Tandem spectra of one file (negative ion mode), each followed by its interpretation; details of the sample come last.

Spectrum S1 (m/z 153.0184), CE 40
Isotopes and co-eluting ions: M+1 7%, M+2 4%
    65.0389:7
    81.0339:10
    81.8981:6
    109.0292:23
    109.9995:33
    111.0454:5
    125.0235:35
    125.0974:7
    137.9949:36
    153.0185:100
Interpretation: Ion C7H5O4-, likely [M-H]- of C7H6O4; structure open. Confidence 0.84. It comes off at 0.2 min.
Fragment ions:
65.0389 C5H5- (C2O4 lost)
81.0339 C5H5O- (C2O3 lost)
109.0292 C6H5O2- (CO2 lost)
125.0235 C6H5O3- (CO lost)
153.0185 C7H5O4- (precursor)
Ranked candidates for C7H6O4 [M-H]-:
0.09 neopatulin, O=C1C=C2COC(O)C=C2O1
0.06 2-methoxy-7,8-dioxabicyclo[4.2.0]octa-1(6),2,4-trien-3-ol, COc1c(O)ccc2ooc12
0.04 3,4,5-trihydroxycyclohepta-2,4,6-trien-1-one, O=c1ccc(O)c(O)c(O)c1
0.81 something else

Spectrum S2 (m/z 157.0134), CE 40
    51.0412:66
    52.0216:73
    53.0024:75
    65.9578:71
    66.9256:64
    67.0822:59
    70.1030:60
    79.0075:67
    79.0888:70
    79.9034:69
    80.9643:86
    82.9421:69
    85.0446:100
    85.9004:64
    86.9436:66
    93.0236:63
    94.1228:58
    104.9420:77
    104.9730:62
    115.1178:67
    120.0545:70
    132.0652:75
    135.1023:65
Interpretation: Best ion formula, uncertain: C6H5O5-. This scan alone may not settle the call. Much of the strong signal is not assigned to this ion. The spectrum may be mixed. It comes off at 0.2 min.

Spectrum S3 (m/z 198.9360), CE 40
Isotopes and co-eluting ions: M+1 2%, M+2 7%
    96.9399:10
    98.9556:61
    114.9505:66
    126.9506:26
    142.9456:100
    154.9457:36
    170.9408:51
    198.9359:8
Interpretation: Reads as inorganic or metal-containing ion. Confidence 0.80. It comes off at 0.6 min.

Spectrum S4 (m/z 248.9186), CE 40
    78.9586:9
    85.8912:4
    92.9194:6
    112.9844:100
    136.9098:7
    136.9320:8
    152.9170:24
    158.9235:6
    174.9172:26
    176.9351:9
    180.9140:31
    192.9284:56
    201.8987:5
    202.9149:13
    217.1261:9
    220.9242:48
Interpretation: Reads as inorganic or metal-containing ion. Confidence 0.80. The spectrum may be mixed. It comes off at 0.6 min.

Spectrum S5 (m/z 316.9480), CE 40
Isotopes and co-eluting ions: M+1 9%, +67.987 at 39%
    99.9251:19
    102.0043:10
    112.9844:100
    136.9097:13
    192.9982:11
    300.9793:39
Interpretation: Reads as inorganic or metal-containing ion. Confidence 0.80. It comes off at 0.6 min.

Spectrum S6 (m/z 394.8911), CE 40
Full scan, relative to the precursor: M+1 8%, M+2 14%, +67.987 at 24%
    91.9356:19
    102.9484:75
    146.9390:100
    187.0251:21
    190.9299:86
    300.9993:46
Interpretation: Reads as inorganic or metal-containing ion. Confidence 0.80. It comes off at 0.6 min.

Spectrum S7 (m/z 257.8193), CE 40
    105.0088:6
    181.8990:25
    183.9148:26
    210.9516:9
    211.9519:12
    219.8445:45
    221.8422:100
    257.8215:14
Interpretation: Reads as inorganic or metal-containing ion. Confidence 0.80. The spectrum may be mixed. It comes off at 0.6 min.

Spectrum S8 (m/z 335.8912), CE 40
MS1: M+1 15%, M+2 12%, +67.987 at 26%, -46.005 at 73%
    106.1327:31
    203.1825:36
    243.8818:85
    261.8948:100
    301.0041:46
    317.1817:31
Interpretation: Reads as inorganic or metal-containing ion. This scan alone may not settle the call. Confidence 0.78. It comes off at 0.6 min.

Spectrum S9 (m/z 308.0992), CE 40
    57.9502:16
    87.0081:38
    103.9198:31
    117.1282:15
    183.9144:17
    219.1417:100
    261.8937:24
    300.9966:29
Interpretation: Best ion formula, uncertain: C11H18NO9-. This scan alone may not settle the call. Much of the strong signal is not assigned to this ion. The spectrum may be mixed. It comes off at 0.6 min.

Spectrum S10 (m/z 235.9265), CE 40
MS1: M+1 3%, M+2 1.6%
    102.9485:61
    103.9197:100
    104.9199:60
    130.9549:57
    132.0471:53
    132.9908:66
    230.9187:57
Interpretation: Reads as inorganic or metal-containing ion. Confidence 0.65. It comes off at 0.6 min.

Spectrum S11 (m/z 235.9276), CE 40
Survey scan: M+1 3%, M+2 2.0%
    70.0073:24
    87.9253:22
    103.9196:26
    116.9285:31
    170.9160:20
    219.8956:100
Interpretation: Reads as inorganic or metal-containing ion. Confidence 0.65. It comes off at 0.6 min.

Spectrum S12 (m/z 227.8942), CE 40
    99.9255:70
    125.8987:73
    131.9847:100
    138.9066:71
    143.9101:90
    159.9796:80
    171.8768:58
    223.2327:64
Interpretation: Reads as inorganic or metal-containing ion. Confidence 0.65. It comes off at 0.6 min.

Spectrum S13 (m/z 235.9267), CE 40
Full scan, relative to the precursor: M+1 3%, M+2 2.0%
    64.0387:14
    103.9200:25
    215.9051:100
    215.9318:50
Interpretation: Reads as inorganic or metal-containing ion. Confidence 0.65. It comes off at 0.6 min.

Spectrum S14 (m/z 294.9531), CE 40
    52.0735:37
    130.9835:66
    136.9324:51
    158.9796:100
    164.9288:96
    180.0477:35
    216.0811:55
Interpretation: Reads as inorganic or metal-containing ion. Confidence 0.80. The spectrum may be mixed. It comes off at 0.7 min.

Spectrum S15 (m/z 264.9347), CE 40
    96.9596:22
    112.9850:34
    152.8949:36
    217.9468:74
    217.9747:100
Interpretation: Reads as inorganic or metal-containing ion. Confidence 0.65. The spectrum may be mixed. It comes off at 0.7 min.

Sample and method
Organism or sample type: Triticum aestivum
Instrument: Thermo Q Exactive HF-X Orbitrap
Preparation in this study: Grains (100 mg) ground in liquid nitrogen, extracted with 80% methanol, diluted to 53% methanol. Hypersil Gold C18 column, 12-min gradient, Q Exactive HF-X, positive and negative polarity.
Sample metadata: material: grain; strain: Zhengmai 7698; method: negative polarity, C18; extract: 80% methanol; sample source: wheat grains
Dataset: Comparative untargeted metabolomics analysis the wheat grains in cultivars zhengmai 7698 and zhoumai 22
